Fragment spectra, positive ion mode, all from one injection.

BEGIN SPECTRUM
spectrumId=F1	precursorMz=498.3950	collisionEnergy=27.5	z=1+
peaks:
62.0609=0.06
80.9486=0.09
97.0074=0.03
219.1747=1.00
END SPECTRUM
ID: Candidate ion formulas, none certain: C32H52NO3+ 0.68. If C32H52NO3+: peaks explained: 219.1747 C15H23O+, 62.0609 C2H8NO+. Retention 64 s.

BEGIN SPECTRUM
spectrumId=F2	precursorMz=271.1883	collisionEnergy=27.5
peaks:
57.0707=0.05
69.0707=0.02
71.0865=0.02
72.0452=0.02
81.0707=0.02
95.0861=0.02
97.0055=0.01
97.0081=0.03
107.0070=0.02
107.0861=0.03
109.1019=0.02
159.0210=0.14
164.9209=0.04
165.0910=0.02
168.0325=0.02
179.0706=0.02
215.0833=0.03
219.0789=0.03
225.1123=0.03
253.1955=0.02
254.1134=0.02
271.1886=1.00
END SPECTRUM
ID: Unknown. Retention 64 s.

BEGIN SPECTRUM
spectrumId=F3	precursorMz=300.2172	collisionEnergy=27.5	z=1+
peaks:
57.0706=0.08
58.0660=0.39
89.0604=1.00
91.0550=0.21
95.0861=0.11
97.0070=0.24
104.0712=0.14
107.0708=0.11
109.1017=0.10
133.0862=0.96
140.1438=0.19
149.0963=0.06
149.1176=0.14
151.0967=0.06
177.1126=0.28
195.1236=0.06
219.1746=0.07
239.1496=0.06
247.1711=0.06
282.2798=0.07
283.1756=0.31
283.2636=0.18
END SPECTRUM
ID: Ion formula probably C16H30NO4+. The spectrum may be mixed. Retention 64 s.

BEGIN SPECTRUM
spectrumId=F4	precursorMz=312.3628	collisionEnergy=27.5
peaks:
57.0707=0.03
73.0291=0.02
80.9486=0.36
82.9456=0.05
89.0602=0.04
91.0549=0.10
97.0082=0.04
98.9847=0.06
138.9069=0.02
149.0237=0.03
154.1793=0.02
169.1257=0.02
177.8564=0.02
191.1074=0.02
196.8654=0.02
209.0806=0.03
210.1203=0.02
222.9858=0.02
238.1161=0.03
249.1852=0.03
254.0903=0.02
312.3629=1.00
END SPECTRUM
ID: Small ions: 91.0549 C7H7+, 89.0602 C4H9O2+. The spectrum may be mixed. Retention 67 s.

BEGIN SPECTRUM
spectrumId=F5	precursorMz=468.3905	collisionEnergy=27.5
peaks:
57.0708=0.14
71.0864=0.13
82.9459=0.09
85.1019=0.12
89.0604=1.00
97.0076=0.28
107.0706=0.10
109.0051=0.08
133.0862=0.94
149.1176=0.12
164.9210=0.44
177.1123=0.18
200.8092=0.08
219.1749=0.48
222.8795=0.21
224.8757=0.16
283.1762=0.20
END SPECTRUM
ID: Peaks explained: 283.1762 C12H27O7+, 219.1749 C15H23O+. Tentatively Hexaethylene glycol monododecyl ether, CCCCCCCCCCCCOCCOCCOCCOCCOCCOCCO or a related isomer (C24H50O7, [M+NH4]+). Retention 66 s.
Chance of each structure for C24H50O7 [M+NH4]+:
  Hexaethylene glycol monododecyl ether, CCCCCCCCCCCCOCCOCCOCCOCCOCCOCCO: 0.63
  none of these: 0.37

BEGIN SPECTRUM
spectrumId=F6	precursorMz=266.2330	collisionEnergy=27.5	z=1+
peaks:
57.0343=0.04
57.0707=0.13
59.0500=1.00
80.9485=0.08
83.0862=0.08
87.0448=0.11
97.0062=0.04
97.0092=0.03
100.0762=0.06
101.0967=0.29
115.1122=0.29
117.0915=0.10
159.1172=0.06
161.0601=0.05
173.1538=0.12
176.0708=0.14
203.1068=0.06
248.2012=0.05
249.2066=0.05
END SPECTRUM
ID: Tentatively Tri(propylene glycol) butyl ether, CCCCOCC(C)OCC(C)OCC(C)O or a related isomer (C13H28O4, [M+NH4]+). Retention 64 s.
Chance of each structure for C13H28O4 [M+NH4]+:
  Tri(propylene glycol) butyl ether, CCCCOCC(C)OCC(C)OCC(C)O: 0.35
  3-[3-(3-butoxypropoxy)propoxy]propan-1-ol, CCCCOCCCOCCCOCCCO: 0.14
  none of these: 0.51

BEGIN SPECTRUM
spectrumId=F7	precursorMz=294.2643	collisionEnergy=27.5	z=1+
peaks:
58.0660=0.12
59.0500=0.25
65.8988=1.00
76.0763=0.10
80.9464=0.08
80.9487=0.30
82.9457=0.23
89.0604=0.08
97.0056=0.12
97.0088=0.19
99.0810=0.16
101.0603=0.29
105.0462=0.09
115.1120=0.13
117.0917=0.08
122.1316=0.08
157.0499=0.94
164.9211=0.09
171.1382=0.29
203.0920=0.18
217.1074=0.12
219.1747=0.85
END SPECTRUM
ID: Main product ions: 101.0603 C5H9O2+, 59.0500 C3H7O+. Ion formula probably C15H36NO4+. Some main peaks are unassigned, so the spectrum may be mixed. The spectrum may be mixed. Retention 65 s.

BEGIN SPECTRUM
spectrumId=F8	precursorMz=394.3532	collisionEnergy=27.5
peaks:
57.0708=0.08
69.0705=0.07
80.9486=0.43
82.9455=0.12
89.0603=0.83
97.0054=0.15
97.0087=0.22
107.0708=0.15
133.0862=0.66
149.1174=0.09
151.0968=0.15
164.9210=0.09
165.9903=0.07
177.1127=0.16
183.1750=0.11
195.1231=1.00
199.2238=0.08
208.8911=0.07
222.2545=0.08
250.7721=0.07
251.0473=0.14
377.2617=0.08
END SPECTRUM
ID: Ion C21H48NO5+, likely [M+NH4]+ of C21H44O5; structure open. Retention 66 s.
Chance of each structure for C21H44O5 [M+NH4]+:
  2-[2-[2-(2-tridecoxyethoxy)ethoxy]ethoxy]ethanol, CCCCCCCCCCCCCOCCOCCOCCOCCO: 0.23
  CCCCCCCCCCCC(C)OCCOCCOCCOCCO (in silico): 0.04
  none of these: 0.73

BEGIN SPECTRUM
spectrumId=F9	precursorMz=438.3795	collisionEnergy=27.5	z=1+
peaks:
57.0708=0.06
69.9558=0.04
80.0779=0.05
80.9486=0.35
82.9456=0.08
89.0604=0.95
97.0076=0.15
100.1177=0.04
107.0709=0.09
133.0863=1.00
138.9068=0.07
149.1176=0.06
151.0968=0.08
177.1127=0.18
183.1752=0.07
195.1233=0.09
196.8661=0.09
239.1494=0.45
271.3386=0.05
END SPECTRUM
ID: Main product ions: 239.1494 C10H23O6+, 195.1233 C8H19O5+, 107.0709 C4H11O3+. Ion C23H52NO6+, likely [M+NH4]+ of C23H48O6; structure open. Class: Organooxygen compounds. Retention 64 s.
Chance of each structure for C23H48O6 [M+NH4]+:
  2-[2-[2-[2-(2-tridecoxyethoxy)ethoxy]ethoxy]ethoxy]ethanol, CCCCCCCCCCCCCOCCOCCOCCOCCOCCO: 0.30
  CCCCCCCCCCCC(C)OCCOCCOCCOCCOCCO (in silico): 0.07
  none of these: 0.63

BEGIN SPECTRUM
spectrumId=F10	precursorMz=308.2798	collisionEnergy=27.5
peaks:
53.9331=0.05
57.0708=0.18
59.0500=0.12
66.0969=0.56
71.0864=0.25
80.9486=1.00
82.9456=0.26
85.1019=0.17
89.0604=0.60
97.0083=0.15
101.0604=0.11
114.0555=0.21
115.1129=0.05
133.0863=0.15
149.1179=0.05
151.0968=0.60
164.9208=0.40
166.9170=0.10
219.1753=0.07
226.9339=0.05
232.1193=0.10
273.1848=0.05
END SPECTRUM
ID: Ion C16H38NO4+, likely [M+NH4]+ of C16H34O4; structure open. Some main peaks are unassigned, so the spectrum may be mixed. The spectrum may be mixed. Retention 67 s.

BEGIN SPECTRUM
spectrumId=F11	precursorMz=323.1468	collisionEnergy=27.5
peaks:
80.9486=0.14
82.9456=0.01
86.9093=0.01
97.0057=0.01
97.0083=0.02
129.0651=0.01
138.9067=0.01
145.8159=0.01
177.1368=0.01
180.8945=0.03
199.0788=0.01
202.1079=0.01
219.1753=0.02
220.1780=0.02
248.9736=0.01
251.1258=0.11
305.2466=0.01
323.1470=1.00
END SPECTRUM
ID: Ion formula C15H24NaO6+; adduct and structure open. This ion alone may not settle the call. Retention 65 s.

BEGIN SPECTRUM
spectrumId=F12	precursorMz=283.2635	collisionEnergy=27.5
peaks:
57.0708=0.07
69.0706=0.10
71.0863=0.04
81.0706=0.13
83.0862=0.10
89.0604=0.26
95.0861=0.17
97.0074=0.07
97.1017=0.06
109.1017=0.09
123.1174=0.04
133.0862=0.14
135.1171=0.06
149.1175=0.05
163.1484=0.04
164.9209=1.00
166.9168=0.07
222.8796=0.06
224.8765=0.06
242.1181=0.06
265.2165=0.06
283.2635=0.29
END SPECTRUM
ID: Ion formula C18H35O2+; adduct and structure open. This scan alone may not settle the call. The spectrum may be mixed. Retention 67 s.

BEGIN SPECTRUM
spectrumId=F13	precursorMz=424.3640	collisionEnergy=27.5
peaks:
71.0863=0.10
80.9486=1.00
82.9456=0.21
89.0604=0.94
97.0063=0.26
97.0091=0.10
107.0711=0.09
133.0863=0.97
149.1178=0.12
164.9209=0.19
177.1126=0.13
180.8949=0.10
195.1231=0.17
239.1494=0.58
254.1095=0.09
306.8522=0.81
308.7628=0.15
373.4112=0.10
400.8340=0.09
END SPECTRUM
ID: Ion formula C22H50NO6+; adduct and structure open. Class: Organooxygen compounds. Retention 67 s.

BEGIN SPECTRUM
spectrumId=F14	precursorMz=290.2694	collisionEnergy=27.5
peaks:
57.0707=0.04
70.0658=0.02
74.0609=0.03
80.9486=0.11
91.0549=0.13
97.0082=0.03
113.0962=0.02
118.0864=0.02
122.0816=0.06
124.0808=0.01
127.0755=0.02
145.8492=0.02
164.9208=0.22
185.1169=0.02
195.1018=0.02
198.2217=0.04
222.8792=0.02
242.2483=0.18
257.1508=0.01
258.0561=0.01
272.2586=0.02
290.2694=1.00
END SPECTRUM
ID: Peaks explained: 242.2483 C15H32NO+, 122.0816 C4H12NO3+, 91.0549 C7H7+, 57.0707 C4H9+. Ion formula C16H36NO3+; adduct and structure open. The spectrum may be mixed. Retention 63 s.
Chance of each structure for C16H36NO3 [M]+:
  dodecyl-hydroxy-bis(2-hydroxyethyl)azanium, CCCCCCCCCCCC[N+](O)(CCO)CCO: 0.30
  CCCCCCCCCCCC[N+](CO)(CO)CCO (in silico): 0.08
  none of these: 0.62

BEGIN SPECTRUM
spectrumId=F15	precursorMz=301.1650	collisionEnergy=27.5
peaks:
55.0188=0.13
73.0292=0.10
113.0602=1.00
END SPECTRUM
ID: Assigned ions: 113.0602 C6H9O2+, 73.0292 C3H5O2+, 55.0188 C3H3O+. Ion formula probably C15H25O6+. The spectrum may be mixed. Retention 64 s.
Chance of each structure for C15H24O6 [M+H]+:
  2-[2-(2-prop-2-enoyloxypropoxy)propoxy]propyl prop-2-enoate, C=CC(=O)OCC(C)OCC(C)OCC(C)OC(=O)C=C: 0.30
  C=CC(=O)OCC(C)OCC(C)OC(C)COC(=O)C=C: 0.17
  C=CC(=O)OC(C)COCC(C)OCC(C)OC(=O)C=C: 0.04
  none of these: 0.49

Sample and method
Organism or sample type: Homo sapiens
Mass spectrometer: Thermo Q Exactive Orbitrap
Preparation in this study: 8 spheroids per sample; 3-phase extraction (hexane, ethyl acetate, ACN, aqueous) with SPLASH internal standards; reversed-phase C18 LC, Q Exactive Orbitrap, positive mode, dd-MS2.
Time: day 0
Extract: hexane phase
Treatment: adipogenic differentiation cocktail
Material: Adipocyte spheroids
Method: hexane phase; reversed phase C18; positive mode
Strain: TERT-hWA
Dataset: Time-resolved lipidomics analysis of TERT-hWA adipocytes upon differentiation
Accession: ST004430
